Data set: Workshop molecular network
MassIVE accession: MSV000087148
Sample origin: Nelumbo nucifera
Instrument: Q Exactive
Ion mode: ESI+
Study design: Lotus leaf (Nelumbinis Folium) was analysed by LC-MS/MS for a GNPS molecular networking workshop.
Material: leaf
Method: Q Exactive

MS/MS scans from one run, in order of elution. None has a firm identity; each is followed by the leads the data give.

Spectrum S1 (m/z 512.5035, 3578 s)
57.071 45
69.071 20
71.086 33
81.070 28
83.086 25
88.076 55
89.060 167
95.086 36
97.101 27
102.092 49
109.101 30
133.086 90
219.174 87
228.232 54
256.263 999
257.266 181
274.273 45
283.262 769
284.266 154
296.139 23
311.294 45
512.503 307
Composition C32H66NO3+; not identified further. This scan alone may not settle the call. (p = 0.97).
Peak assignments: 57.071 C4H9+ | 88.076 C4H10NO+ | 102.092 C5H12NO+ | 219.174 C15H23O+ | 228.232 C14H30NO+ | 256.263 C16H34NO+ | 274.273 C16H36NO2+ | 283.262 C18H35O2+ | 311.294 C20H39O2+ | 512.503 C32H66NO3+ (precursor)

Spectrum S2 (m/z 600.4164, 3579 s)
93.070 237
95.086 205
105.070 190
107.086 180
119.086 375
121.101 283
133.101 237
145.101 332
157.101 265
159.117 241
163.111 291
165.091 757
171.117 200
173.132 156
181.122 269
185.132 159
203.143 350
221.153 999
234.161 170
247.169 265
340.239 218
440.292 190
By mass alone: 173.132 C13H17+, 171.117 C13H15+, 163.111 C11H15O+, 159.117 C12H15+, 157.101 C12H13+, 145.101 C11H13+, 133.101 C10H13+, 121.101 C9H13+, 119.086 C9H11+, 107.086 C8H11+, 105.070 C8H9+, 95.086 C7H11+, 93.070 C7H9+.

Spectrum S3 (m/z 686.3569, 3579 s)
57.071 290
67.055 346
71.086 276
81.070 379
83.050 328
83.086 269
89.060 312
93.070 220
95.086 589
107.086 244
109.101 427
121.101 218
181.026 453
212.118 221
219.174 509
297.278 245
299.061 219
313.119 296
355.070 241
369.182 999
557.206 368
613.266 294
By mass alone: 121.101 C9H13+, 109.101 C8H13+, 107.086 C8H11+, 95.086 C7H11+, 93.070 C7H9+, 89.060 C4H9O2+, 83.086 C6H11+, 81.070 C6H9+, 71.086 C5H11+, 67.055 C5H7+.

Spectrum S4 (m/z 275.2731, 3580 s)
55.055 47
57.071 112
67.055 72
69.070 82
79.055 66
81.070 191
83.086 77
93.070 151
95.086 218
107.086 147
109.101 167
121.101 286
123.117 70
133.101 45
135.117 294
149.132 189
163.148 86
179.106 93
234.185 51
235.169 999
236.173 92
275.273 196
Composition C20H35+; not identified further. (p = 1.00).
Ranked candidates for C20H36O [M+H-H2O]+: icosa-9,11,14-trien-8-ol, CCCCCC=CCC=CC=CC(O)CCCCCCC, p=0.06 | 6R,7S-Epoxy-3Z,9Z-eicosadiene, CCC=CCC1OC1CC=CCCCCCCCCCC, p=0.04 | something else, p=0.90
Peak assignments: 55.055 C4H7+ | 57.071 C4H9+ | 67.055 C5H7+ | 69.070 C5H9+ | 79.055 C6H7+ loss of C14H28 | 81.070 C6H9+ loss of C14H26 | 83.086 C6H11+ loss of C14H24 | 93.070 C7H9+ loss of C13H26 | 95.086 C7H11+ loss of C13H24 | 107.086 C8H11+ loss of C12H24 | 109.101 C8H13+ loss of C12H22 | 121.101 C9H13+ loss of C11H22 | 123.117 C9H15+ loss of C11H20 | 133.101 C10H13+ loss of C10H22 | 135.117 C10H15+ loss of C10H20 | 149.132 C11H17+ loss of C9H18 | 163.148 C12H19+ loss of C8H16 | 275.273 C20H35+ (precursor)

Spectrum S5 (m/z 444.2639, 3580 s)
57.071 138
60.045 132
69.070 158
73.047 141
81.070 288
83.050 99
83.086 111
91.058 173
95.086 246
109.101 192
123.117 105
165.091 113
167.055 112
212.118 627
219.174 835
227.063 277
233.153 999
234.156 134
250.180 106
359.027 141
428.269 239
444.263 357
By mass alone: 123.117 C9H15+, 109.101 C8H13+, 95.086 C7H11+, 83.086 C6H11+, 83.050 C5H7O+, 81.070 C6H9+, 69.070 C5H9+.

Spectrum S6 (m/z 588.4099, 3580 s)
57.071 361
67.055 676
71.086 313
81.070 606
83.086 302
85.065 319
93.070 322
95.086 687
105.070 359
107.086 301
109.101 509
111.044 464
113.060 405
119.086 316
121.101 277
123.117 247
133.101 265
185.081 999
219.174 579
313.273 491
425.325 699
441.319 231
Ranked ion formulas (unconfirmed): C31H58NO9+ 0.64. Under C31H58NO9+: fragments: 425.325 C25H45O5+, 313.273 C19H37O3+, 219.174 C15H23O+, 185.081 C9H13O4+, 133.101 C10H13+, 123.117 C9H15+, 121.101 C9H13+, 119.086 C9H11+, 113.060 C6H9O2+, 111.044 C6H7O2+, 109.101 C8H13+, 107.086 C8H11+, 105.070 C8H9+, 95.086 C7H11+, 93.070 C7H9+, 85.065 C5H9O+, 83.086 C6H11+, 81.070 C6H9+, 71.086 C5H11+, 67.055 C5H7+, 57.071 C4H9+.

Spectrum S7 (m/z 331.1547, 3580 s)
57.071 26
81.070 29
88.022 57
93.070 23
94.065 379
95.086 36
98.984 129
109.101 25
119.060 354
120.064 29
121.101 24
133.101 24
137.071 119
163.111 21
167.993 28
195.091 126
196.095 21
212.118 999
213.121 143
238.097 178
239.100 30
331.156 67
Ion formula probably C20H19N4O+. Class: Benzene and substituted derivatives. (p = 0.69).
Ranked candidates for C20H18N4O [M+H]+: 1-(N,N'-diphenylcarbamimidoyl)-3-phenylurea, O=C(NC(=Nc1ccccc1)Nc1ccccc1)Nc1ccccc1, p=0.34 | something else, p=0.66
Peak assignments: 94.065 C6H8N+ | 119.060 C7H7N2+ | 137.071 C7H9N2O+ loss of C13H10N2 | 195.091 C13H11N2+ loss of C7H8N2O | 212.118 C13H14N3+ loss of C7H5NO | 238.097 C14H12N3O+ loss of C6H7N | 331.156 C20H19N4O+ (precursor)

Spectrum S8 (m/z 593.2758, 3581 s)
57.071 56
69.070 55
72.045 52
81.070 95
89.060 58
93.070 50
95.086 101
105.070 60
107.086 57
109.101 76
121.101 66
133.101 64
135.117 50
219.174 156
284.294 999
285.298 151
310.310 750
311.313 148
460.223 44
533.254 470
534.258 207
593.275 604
Neutral losses: C2H4O2 to 533.254. By mass alone: 135.117 C10H15+, 133.101 C10H13+, 121.101 C9H13+, 109.101 C8H13+, 107.086 C8H11+, 105.070 C8H9+, 95.086 C7H11+, 93.070 C7H9+, 89.060 C4H9O2+, 81.070 C6H9+, 72.045 C3H6NO+.
